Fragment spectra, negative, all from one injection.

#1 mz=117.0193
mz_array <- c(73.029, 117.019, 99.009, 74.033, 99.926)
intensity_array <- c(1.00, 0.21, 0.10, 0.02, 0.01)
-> Likely Succinic acid, O=C(O)CCC(=O)O (C4H6O4, [M-H]-). Estimated probability 0.73. Energy setting: 27.5.
Candidates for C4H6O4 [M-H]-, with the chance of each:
- Succinic acid, O=C(O)CCC(=O)O: 0.73
- not listed: 0.27
Fragment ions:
- 73.029 = C3H5O2- (loss of CO2)
- 99.009 = C4H3O3- (loss of H2O)
- 117.019 = C4H5O4- precursor

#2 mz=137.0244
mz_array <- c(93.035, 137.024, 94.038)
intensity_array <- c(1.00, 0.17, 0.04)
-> [M-H]- of C7H6O3; best candidate, uncertain: Salicylic acid, O=C(O)c1ccccc1O. Estimated probability 0.52. Energy setting: 27.5.
Candidates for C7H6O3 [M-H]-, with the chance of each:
- Salicylic acid, O=C(O)c1ccccc1O: 0.52
- 4-Hydroxybenzoic acid, O=C(O)c1ccc(O)cc1: 0.18
- O=C(O)C1=CC(=CO)C=C1: 0.05
- not listed: 0.25
Fragment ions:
- 93.035 = C6H5O- (loss of CO2)
- 137.024 = C7H5O3- precursor

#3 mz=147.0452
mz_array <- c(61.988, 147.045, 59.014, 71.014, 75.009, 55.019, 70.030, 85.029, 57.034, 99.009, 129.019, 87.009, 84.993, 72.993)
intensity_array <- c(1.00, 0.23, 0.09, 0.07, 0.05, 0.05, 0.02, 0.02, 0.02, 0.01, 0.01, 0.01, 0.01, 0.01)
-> Best ion formula, uncertain: C9H7O2-. Much of the strong signal is not assigned to this ion. Energy setting: 27.5.

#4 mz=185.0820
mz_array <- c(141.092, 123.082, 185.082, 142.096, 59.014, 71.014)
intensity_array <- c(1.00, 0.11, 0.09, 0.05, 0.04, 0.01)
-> Likely formula C9H14O4 ([M-H]-, ion C9H13O4-). Estimated probability 0.86. Energy setting: 27.5.
Candidates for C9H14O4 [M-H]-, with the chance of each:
- 1,1-Cyclopentanediacetic acid, O=C(O)CC1(CC(=O)O)CCCC1: 0.08
- Gabapentin Related Compound E, O=C(O)CC1(C(=O)O)CCCCC1: 0.05
- 3-(Carboxymethyl)-2,2-dimethylcyclobutanecarboxylic acid, CC1(C)C(CC(=O)O)CC1C(=O)O: 0.03
- not listed: 0.84
Fragment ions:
- 123.082 = C8H11O- (loss of CH2O3)
- 141.092 = C8H13O2- (loss of CO2)
- 185.082 = C9H13O4- precursor

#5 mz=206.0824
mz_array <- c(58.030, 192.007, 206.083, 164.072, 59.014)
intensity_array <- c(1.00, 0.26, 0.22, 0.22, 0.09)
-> [M-H]- of C11H13NO3; best candidate, uncertain: N-acetylphenylalanine, CC(=O)NC(Cc1ccccc1)C(=O)O. Estimated probability 0.64. Energy setting: 27.5.
Candidates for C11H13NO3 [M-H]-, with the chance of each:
- N-acetylphenylalanine, CC(=O)NC(Cc1ccccc1)C(=O)O: 0.64
- not listed: 0.36
Fragment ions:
- 58.030 = C2H4NO-
- 59.014 = C2H3O2-
- 164.072 = C9H10NO2- (loss of C2H2O)
- 206.083 = C11H12NO3- precursor

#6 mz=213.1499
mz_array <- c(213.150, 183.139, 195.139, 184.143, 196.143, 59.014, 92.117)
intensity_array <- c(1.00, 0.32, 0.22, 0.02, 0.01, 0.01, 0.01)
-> Likely formula C12H22O3 ([M-H]-, ion C12H21O3-). Estimated probability 1.00. Energy setting: 27.5.
Fragment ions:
- 183.139 = C11H19O2- (loss of CH2O)
- 195.139 = C12H19O2- (loss of H2O)
- 213.150 = C12H21O3- precursor

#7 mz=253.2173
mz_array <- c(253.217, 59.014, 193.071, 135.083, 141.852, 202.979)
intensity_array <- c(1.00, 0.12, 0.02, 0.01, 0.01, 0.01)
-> Likely formula C16H30O2 ([M-H]-, ion C16H29O2-). Estimated probability 0.83. Energy setting: 27.5.
Candidates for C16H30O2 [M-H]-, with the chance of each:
- 11Z-Tetradecenyl acetate, CCC=CCCCCCCCCCCOC(C)=O: 0.30
- 12-methyltridec-11-enyl acetate, CC(=O)OCCCCCCCCCCC=C(C)C: 0.04
- not listed: 0.66
Fragment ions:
- 59.014 = C2H3O2-
- 253.217 = C16H29O2- precursor

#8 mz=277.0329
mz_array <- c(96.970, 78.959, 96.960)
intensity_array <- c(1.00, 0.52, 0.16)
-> Ion formula C6H14O10P-; adduct and structure open. Estimated probability 0.96. Energy setting: 27.5.
Candidates, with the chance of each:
- Xylitol 5-phosphate, O=P(O)(O)OCC(O)C(O)C(O)CO as [M+HCOO]-: 0.30
- O=P(O)(O)OC(O)C(O)C(O)C(O)C(O)CO as [M-H]-: 0.14
- not listed: 0.56
Fragment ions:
- 78.959 = O3P-
- 96.970 = H2O4P-

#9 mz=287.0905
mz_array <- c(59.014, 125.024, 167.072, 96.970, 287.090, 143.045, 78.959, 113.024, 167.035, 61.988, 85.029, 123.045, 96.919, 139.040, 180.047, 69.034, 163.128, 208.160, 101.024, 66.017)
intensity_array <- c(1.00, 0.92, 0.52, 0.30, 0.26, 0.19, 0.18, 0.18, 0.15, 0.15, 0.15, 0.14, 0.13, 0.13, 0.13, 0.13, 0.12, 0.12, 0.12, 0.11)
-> Fragments with one fitting formula: 167.072 C9H11O3-, 143.045 C5H7N2O3-, 139.040 C7H7O3-, 125.024 C6H5O3-, 123.045 C7H7O2-, 113.024 C5H5O3-, 101.024 C4H5O3-, 85.029 C4H5O2-, 69.034 C4H5O-, 59.014 C2H3O2-. Possible markers: 113.024 (hexuronic acid or hexose fragment). Energy setting: 27.5.

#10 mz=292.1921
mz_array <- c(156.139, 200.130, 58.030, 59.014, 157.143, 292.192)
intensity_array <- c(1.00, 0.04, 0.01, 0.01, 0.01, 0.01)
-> Likely Nonivamide, CCCCCCCCC(=O)NCc1ccc(O)c(OC)c1 (C17H27NO3, [M-H]-). Likely class: Phenols. Estimated probability 0.74. Energy setting: 27.5.
Candidates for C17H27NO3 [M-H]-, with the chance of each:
- Nonivamide, CCCCCCCCC(=O)NCc1ccc(O)c(OC)c1: 0.74
- Nordihydrocapsaicin, COc1cc(CNC(=O)CCCCCC(C)C)ccc1O: 0.16
- not listed: 0.10
Fragment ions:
- 156.139 = C9H18NO- (*NC(=O)CCCCCCCC)
- 292.192 = C17H26NO3- precursor

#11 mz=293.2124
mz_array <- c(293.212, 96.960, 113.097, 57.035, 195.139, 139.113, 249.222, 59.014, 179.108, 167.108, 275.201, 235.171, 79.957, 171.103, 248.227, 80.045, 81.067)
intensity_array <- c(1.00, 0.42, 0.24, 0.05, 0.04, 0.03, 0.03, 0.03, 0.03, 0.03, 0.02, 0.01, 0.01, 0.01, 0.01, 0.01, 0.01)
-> Best ion formula, uncertain: C18H29O3-. This spectrum alone may not be enough to confirm it. Energy setting: 27.5.

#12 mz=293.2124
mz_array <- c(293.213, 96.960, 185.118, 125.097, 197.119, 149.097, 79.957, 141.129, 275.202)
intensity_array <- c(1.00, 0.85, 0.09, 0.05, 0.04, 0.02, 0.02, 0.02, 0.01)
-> Ion formula C18H29O3-; adduct and structure open. Energy setting: 27.5.

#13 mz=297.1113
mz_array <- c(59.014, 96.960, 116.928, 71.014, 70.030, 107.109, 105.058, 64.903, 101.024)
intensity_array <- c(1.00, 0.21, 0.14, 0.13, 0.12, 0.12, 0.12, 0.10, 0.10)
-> Fragments with one fitting formula: 101.024 C4H5O3-, 71.014 C3H3O2-, 70.030 C3H4NO-, 59.014 C2H3O2-. Tentative formulas, best first: C10H21N2O6S- 0.15. Energy setting: 27.5.

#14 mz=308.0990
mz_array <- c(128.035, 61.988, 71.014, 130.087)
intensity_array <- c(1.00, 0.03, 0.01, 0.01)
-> Best ion formula, uncertain: C11H18NO9-. Estimated probability 0.54. Energy setting: 27.5.
Candidates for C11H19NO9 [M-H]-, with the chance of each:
- NC(CCC(=O)OC1OC(CO)C(O)C(O)C1O)C(=O)O: 0.22
- NC(CCC(=O)O)C(=O)OCC(O)C(O)C(O)C(O)C=O: 0.03
- not listed: 0.75
Fragment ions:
- 128.035 = C5H6NO3-

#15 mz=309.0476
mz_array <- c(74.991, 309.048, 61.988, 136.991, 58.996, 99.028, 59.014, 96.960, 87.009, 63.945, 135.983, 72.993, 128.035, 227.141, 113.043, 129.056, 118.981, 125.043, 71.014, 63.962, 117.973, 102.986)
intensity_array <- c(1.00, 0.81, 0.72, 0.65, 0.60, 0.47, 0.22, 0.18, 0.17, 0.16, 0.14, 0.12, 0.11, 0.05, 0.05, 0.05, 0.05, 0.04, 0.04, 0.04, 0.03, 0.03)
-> Fragments with one fitting formula: 128.035 C5H6NO3-, 87.009 C3H3O3-, 72.993 C2HO3-, 59.014 C2H3O2-. Energy setting: 27.5.

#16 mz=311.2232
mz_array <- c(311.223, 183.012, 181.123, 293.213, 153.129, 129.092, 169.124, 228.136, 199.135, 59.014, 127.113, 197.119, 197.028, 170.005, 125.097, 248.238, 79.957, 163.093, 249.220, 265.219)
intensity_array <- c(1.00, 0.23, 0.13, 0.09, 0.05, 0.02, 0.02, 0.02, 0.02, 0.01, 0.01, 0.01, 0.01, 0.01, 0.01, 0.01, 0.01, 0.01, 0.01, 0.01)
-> Ion formula C18H31O4-; adduct and structure open. Energy setting: 27.5.

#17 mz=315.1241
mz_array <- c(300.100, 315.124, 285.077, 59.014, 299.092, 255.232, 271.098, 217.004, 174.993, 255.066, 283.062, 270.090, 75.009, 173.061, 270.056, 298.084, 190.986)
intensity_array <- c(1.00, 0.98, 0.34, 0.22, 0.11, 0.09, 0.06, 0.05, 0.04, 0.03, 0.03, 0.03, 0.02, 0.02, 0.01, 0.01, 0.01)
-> [M-H]- of C18H20O5; a weak lead is Combretastatin A4, COc1ccc(C=Cc2cc(OC)c(OC)c(OC)c2)cc1O or something close to it. Estimated probability 0.65. Energy setting: 27.5.
Candidates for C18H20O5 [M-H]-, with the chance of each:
- Combretastatin A4, COc1ccc(C=Cc2cc(OC)c(OC)c(OC)c2)cc1O: 0.48
- not listed: 0.52
Fragment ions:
- 59.014 = C2H3O2-
- 271.098 = C16H15O4- (loss of C2H4O)
- 285.077 = C16H13O5- (loss of C2H6)
- 299.092 = C17H15O5- (loss of CH4)
- 300.100 = C17H16O5-•
- 315.124 = C18H19O5- precursor

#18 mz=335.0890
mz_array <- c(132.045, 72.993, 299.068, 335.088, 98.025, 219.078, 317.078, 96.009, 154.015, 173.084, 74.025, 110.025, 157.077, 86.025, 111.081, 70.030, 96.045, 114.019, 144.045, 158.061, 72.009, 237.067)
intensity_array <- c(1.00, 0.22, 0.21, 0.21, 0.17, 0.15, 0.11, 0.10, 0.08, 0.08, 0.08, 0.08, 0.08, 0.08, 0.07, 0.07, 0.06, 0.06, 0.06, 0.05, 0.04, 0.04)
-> Precursor loses H2O to 317.078, 2 H2O to 299.068. Tentative formulas, best first: C15H15N2O7- 0.76. If right, neutral C15H16N2O7, [M-H]-. Under C15H15N2O7-: peaks explained: 317.078 C15H13N2O6-, 299.068 C15H11N2O5-, 219.078 C11H11N2O3-, 158.061 C10H8NO-, 157.077 C10H9N2-, 154.015 C6H4NO4-, 144.045 C9H6NO-, 132.045 C8H6NO-, 114.019 C4H4NO3-, 111.081 C7H11O-, 110.025 C5H4NO2-, 98.025 C4H4NO2-, 96.045 C5H6NO-, 96.009 C4H2NO2-, 86.025 C3H4NO2-, 74.025 C2H4NO2-, 72.993 C2HO3-, 72.009 C2H2NO2-, 70.030 C3H4NO-. Energy setting: 27.5.

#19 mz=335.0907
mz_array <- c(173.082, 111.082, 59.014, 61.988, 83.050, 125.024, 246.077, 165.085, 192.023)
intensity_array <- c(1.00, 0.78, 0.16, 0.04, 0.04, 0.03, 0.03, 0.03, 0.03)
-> Fragments with one fitting formula: 173.082 C8H13O4-, 111.082 C7H11O-, 59.014 C2H3O2-. Energy setting: 27.5.

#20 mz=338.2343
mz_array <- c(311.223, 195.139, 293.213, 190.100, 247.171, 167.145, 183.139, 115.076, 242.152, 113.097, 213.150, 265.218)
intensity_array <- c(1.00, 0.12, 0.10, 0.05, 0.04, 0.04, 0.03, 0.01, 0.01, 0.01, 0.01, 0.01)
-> Precursor loses HCN to 311.223. Tentative formulas, best first: C19H32NO4- 0.66. If right, neutral C19H33NO4, [M-H]-. Under C19H32NO4-: fragments: 311.223 C18H31O4-, 293.213 C18H29O3-, 247.171 C16H23O2-, 195.139 C12H19O2-. Energy setting: 27.5.

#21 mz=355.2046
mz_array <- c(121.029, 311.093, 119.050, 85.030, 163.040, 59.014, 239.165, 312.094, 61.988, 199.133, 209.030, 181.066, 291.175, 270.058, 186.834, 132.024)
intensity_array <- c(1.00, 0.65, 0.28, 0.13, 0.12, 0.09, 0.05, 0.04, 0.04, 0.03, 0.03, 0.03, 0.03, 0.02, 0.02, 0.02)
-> Fragments with one fitting formula: 85.030 C4H5O2-, 59.014 C2H3O2-. Energy setting: 27.5.

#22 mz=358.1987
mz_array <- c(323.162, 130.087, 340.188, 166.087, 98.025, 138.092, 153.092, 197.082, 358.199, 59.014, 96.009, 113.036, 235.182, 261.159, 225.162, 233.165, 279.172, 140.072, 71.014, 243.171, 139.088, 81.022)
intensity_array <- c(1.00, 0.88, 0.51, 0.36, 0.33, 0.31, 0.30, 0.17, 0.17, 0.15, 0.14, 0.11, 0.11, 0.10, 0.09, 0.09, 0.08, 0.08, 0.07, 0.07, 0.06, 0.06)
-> [M-H]- of C16H29N3O6; a weak lead is Asp-Ile-Leu, CCC(C)C(NC(=O)C(N)CC(=O)O)C(=O)NC(CC(C)C)C(=O)O or something close to it. Estimated probability 0.50. Energy setting: 27.5.
Candidates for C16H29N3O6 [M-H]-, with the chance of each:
- Asp-Ile-Leu, CCC(C)C(NC(=O)C(N)CC(=O)O)C(=O)NC(CC(C)C)C(=O)O: 0.08
- Asp-Ile-Ile, CCC(C)C(NC(=O)C(NC(=O)C(N)CC(=O)O)C(C)CC)C(=O)O: 0.06
- Asp-Leu-Ile, CCC(C)C(NC(=O)C(CC(C)C)NC(=O)C(N)CC(=O)O)C(=O)O: 0.06
- not listed: 0.80
Fragment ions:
- 59.014 = C2H3O2-
- 71.014 = C3H3O2-
- 96.009 = C4H2NO2-
- 98.025 = C4H4NO2-
- 113.036 = C4H5N2O2-
- 130.087 = C6H12NO2-
- 138.092 = C8H12NO-
- 139.088 = C7H11N2O-
- 140.072 = C7H10NO2-
- 153.092 = C9H13O2-
- 166.087 = C9H12NO2-
- 197.082 = C10H13O4-
- 233.165 = C14H21N2O-
- 235.182 = C14H23N2O-
- 243.171 = C12H23N2O3-
- 261.159 = C15H21N2O2- (loss of CH7NO4)
- 279.172 = C15H23N2O3- (loss of CH5NO3)
- 323.162 = C16H23N2O5- (loss of H2O + NH3)
- 340.188 = C16H26N3O5- (loss of H2O)
- 358.199 = C16H28N3O6- precursor

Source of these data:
Organism listed for the study: Manihot esculenta
Instrument: Q Exactive
Title: Reference metabolome of Manihot esculenta, several tissues, redundant spectra removed
